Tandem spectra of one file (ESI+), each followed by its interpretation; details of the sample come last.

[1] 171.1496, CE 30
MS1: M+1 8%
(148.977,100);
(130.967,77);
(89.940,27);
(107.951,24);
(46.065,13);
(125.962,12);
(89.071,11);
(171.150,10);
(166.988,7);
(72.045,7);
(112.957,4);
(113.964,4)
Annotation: Ion formula probably C9H19N2O+. Much of the strong signal is not assigned to this ion. Elutes at 0.5 min.

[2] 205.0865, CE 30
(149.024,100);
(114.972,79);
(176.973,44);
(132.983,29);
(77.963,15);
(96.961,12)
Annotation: Tentatively Monobutyl phthalate, CCCCOC(=O)c1ccccc1C(=O)O or a related isomer (C12H14O4, [M+H-H2O]+). Much of the strong signal is not assigned to this ion. The spectrum may be mixed. Elutes at 0.5 min.

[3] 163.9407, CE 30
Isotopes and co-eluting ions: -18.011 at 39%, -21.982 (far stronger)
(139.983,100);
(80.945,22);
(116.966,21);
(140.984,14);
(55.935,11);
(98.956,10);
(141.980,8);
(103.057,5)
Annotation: Reads as inorganic or metal-containing ion. Estimated probability 0.80. Elutes at 0.5 min.

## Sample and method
Organism: Acinetobacter johnsonii
MS platform: Thermo Orbitrap Exploris 120
Method: positive ion mode
Material: sterilized milk culture
Group: psychrophile
Strain: isolate F22
Treatment: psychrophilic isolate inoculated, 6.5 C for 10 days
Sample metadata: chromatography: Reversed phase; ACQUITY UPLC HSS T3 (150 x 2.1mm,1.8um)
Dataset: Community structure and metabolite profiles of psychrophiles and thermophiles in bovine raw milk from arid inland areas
